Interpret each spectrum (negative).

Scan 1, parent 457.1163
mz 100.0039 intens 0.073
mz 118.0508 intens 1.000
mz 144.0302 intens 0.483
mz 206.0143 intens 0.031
Tentative formulas, best first: C15H25N2O12S-, score 0.17. By mass alone: 118.0508 C4H8NO3-, 100.0039 C3H2NO3-. CE 15.

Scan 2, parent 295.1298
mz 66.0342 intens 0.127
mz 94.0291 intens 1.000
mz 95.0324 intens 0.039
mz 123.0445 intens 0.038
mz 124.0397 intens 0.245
Peaks explained: 124.0397 C6H6NO2-, 94.0291 C5H4NO-, 66.0342 C4H4N-. Best ion formula, uncertain: C14H19N2O5-. Estimated probability 0.60. CE 50.
Chance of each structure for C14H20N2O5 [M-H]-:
  CC(=O)NC(CCCCn1c(C=O)ccc1CO)C(=O)O (in silico) 0.15
  not listed 0.85

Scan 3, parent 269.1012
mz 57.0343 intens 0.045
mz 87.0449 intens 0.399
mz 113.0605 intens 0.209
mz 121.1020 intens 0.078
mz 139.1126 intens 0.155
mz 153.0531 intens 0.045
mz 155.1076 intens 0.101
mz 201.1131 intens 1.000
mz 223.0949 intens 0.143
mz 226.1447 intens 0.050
Neutral losses: CH2O2 to 223.0949. By mass alone: 121.1020 C9H13-, 87.0449 C4H7O2-. CE 25.

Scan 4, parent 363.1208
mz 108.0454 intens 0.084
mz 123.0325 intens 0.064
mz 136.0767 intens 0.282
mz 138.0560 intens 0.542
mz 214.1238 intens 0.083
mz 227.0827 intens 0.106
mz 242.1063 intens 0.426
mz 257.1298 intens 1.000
Peaks explained: 257.1298 C15H17N2O2-, 138.0560 C7H8NO2-, 136.0767 C8H10NO-. Best ion formula, uncertain: C17H19N2O7-. Estimated probability 0.57. CE 40.

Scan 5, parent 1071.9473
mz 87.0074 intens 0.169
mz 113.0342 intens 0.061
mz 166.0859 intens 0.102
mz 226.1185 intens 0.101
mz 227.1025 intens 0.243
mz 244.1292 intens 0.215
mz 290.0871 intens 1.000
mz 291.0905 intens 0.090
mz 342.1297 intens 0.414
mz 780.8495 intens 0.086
Best ion formula, uncertain: C63H128N2O8P-. CE 25.

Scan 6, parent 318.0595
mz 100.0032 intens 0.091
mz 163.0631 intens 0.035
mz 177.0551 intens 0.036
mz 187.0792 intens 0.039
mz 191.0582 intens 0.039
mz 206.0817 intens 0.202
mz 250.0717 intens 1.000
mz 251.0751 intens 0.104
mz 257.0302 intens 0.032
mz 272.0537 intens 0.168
Neutral losses: CH2O2 to 272.0537. By mass alone: 100.0032 C3H2NO3-. CE 20.

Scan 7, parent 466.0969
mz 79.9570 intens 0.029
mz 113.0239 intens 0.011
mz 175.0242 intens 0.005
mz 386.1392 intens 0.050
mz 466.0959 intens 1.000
Main product ions: 386.1392 C19H21ClN5O2-, 113.0239 C5H5O3-. Ion C19H21ClN5O5S-, likely [M-H]- of C19H22ClN5O5S; structure open. Estimated probability 0.71. CE 20.
Chance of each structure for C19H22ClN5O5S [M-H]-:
  O=c1n(CCCN2CCN(c3ccc(OS(=O)(=O)O)c(Cl)c3)CC2)nc2ccccn12 (in silico) 0.09
  O=c1n(CCCN2CCN(c3ccc(Cl)c(OS(=O)(=O)O)c3)CC2)nc2ccccn12 (in silico) 0.08
  not listed 0.83

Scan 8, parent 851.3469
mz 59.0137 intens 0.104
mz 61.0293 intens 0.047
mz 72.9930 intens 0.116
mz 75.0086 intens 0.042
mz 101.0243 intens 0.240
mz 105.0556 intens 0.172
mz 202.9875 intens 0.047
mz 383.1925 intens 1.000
By mass alone: 105.0556 C4H9O3-, 101.0243 C4H5O3-, 72.9930 C2HO3-, 59.0137 C2H3O2-. CE 40.

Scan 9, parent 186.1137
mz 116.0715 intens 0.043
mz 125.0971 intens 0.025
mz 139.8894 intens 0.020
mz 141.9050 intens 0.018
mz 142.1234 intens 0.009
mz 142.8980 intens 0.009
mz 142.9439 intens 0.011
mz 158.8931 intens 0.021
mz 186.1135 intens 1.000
Fragment formulas: 142.1234 C8H16NO-, 125.0971 C8H13O-, 116.0715 C5H10NO2-. Ion C9H16NO3-, likely [M-H]- of C9H17NO3; structure open. CE 10.

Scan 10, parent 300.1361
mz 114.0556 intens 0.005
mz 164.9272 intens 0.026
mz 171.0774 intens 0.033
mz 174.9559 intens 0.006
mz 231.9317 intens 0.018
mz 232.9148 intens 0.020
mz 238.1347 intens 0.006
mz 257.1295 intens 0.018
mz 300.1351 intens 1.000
Assigned ions: 257.1295 C15H17N2O2-, 238.1347 C15H16N3-, 171.0774 C7H11N2O3-, 114.0556 C5H8NO2-. Best ion formula, uncertain: C16H18N3O3-. CE 10.

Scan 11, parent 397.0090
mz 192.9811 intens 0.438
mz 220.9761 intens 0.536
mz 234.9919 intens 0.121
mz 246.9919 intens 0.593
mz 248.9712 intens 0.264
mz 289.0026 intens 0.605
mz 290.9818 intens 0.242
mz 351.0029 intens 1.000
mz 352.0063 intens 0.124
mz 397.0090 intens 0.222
Likely metal adduct ion. Estimated probability 0.53. CE 20.

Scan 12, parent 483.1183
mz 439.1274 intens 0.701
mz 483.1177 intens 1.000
Tentative formulas, best first: C21H23O13-, score 0.35. Neutral losses: CO2 to 439.1274. CE 15.

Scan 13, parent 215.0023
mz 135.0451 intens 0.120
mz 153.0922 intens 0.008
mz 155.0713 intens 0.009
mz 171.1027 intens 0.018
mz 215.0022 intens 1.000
Best ion formula, uncertain: C8H7O5S-. Estimated probability 0.66. CE 10.

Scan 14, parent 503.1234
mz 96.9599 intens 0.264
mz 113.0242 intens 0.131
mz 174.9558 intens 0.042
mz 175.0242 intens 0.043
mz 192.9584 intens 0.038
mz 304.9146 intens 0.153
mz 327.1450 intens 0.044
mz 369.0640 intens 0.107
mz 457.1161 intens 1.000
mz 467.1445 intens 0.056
Neutral losses: CH2O2 to 457.1161. By mass alone: 113.0242 C5H5O3-. CE 25.

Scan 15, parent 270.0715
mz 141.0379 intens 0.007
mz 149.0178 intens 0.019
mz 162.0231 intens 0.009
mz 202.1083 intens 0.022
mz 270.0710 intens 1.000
Composition C14H12N3OS-; not identified further. A better scan would help confirm this. CE 10.

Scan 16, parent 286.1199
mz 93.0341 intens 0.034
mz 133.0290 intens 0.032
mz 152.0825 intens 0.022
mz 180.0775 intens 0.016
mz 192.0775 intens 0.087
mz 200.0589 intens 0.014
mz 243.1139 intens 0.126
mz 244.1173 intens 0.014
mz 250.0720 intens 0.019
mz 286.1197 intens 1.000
Fragment formulas: 243.1139 C14H15N2O2-, 192.0775 C9H10N3O2-, 93.0341 C6H5O-. Best ion formula, uncertain: C15H16N3O3-. Estimated probability 0.78. CE 10.

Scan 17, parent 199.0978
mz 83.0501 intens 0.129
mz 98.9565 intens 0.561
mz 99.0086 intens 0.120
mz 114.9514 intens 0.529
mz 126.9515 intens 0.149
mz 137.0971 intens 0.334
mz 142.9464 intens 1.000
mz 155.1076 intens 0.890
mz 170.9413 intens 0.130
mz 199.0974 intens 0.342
Fragments: 155.1076 C9H15O2-, 137.0971 C9H13O-. Best ion formula, uncertain: C10H15O4-. Some main peaks are unassigned, so the spectrum may be mixed. CE 25.

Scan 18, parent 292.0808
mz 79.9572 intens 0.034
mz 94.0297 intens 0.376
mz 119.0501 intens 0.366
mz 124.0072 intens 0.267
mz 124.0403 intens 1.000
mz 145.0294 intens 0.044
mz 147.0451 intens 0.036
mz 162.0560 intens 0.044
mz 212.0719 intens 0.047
Ion C12H15NNaO6-, likely [M-H+HCOONa]- of C11H15NO4; structure open. This ion alone may not settle the call. Estimated probability 0.88. CE 40.

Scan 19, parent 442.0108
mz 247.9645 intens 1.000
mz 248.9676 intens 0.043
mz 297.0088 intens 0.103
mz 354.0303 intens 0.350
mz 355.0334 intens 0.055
Likely inorganic or metal-containing ion. A better scan would help confirm this. Estimated probability 0.73. CE 30.

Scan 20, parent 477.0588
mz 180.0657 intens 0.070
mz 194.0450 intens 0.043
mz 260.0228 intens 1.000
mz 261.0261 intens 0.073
Tentative formulas, best first: C23H13N2O10-, score 0.10. CE 25.

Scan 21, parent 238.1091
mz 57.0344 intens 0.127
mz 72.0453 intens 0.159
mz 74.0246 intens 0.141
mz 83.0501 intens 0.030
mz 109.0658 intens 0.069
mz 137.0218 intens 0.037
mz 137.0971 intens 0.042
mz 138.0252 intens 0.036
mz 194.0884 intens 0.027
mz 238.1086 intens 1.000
Fragment formulas: 74.0246 C2H4NO2-, 72.0453 C3H6NO-. Ion C12H16NO4-, likely [M-H]- of C12H17NO4; structure open. Estimated probability 0.78. CE 20.

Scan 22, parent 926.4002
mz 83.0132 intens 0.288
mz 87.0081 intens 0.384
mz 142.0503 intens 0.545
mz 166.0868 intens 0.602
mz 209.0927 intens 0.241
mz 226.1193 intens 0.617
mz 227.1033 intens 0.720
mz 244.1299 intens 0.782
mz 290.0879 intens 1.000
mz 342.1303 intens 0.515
By mass alone: 87.0081 C3H3O3-. CE 30.

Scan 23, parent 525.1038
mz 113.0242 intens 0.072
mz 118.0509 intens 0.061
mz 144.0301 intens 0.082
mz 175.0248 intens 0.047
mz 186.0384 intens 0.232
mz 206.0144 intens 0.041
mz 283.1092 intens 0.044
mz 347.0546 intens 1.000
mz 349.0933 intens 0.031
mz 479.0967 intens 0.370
Tentative formulas, best first: C18H25N2O14S-, score 0.25. Neutral losses: CH2O2 to 479.0967. By mass alone: 118.0509 C4H8NO3-, 113.0242 C5H5O3-. CE 20.

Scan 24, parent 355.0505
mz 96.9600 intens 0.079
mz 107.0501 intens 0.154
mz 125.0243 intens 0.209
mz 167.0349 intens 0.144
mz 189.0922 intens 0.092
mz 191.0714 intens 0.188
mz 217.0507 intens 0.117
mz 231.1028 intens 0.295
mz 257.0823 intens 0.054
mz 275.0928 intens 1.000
Fragments: 275.0928 C15H15O5-, 231.1028 C14H15O3-, 191.0714 C11H11O3-, 125.0243 C6H5O3-. Ion C15H15O8S-, likely [M-H]- of C15H16O8S; structure open. Estimated probability 0.81. CE 40.

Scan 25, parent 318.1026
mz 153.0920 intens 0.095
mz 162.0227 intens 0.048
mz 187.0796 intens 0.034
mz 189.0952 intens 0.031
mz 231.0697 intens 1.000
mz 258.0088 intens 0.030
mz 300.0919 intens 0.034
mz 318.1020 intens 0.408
Ion C13H20NO6S-, likely [M-H]- of C13H21NO6S; structure open. A better scan would help confirm this. Estimated probability 0.73. CE 20.

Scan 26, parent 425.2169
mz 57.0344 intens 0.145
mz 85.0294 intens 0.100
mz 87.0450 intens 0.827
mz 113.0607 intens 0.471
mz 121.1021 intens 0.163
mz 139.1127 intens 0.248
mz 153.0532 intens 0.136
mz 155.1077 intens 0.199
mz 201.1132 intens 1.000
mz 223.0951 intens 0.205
By mass alone: 121.1021 C9H13-, 87.0450 C4H7O2-, 85.0294 C4H5O2-, 57.0344 C3H5O-. CE 40.

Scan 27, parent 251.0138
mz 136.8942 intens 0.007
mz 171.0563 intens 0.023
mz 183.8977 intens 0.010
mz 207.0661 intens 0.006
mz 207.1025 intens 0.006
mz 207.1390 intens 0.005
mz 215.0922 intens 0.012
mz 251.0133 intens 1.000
Composition C10H7N2O4S-; not identified further. A better scan would help confirm this. CE 10.

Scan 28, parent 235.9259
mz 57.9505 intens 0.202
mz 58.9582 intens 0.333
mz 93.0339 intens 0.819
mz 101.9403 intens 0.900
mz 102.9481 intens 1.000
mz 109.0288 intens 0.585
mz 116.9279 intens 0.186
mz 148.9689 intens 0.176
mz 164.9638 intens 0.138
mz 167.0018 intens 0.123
Likely inorganic or metal-containing ion. Estimated probability 0.80. CE 50.

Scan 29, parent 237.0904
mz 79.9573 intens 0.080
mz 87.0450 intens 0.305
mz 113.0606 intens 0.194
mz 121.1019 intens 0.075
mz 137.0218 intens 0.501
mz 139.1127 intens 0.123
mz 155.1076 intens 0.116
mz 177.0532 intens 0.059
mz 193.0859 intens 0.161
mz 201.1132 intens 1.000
Peaks explained: 201.1132 C10H17O4-, 155.1076 C9H15O2-, 139.1127 C9H15O-, 121.1019 C9H13-, 113.0606 C6H9O2-, 87.0450 C4H7O2-. Best ion formula, uncertain: C10H18ClO4-. Estimated probability 0.78. CE 25.

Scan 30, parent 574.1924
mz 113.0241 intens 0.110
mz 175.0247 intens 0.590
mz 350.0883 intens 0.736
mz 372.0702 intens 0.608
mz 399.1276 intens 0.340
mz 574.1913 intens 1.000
Tentative formulas, best first: C28H32NO12-, score 0.42. By mass alone: 113.0241 C5H5O3-. CE 10.

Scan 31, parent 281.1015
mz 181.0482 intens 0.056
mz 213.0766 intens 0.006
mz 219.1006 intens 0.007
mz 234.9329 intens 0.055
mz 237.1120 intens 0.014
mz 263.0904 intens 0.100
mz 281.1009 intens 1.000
Neutral losses: H2O to 263.0904, CO2 to 237.1120. CE 15.

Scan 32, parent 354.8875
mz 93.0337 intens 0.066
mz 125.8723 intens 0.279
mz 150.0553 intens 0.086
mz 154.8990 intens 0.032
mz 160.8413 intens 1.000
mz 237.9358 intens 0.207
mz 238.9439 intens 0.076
Likely inorganic or metal-containing ion. Estimated probability 0.80. CE 50.

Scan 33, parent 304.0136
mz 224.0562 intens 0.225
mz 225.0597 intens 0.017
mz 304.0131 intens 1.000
Ion C10H10NO8S-, likely [M-H]- of C10H11NO8S; structure open. Class: Carboxylic acids and derivatives. A better scan would help confirm this. Estimated probability 0.92. CE 10.
Chance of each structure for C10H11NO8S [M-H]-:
  COc1cc(C(=O)NCC(=O)O)ccc1OS(=O)(=O)O (in silico) 0.18
  not listed 0.82

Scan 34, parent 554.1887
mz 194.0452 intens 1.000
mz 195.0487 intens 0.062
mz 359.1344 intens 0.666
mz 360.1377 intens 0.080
Tentative formulas, best first: C29H32NO8S-, score 0.13. CE 10.

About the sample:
Species named by the depositors: Homo sapiens
Title: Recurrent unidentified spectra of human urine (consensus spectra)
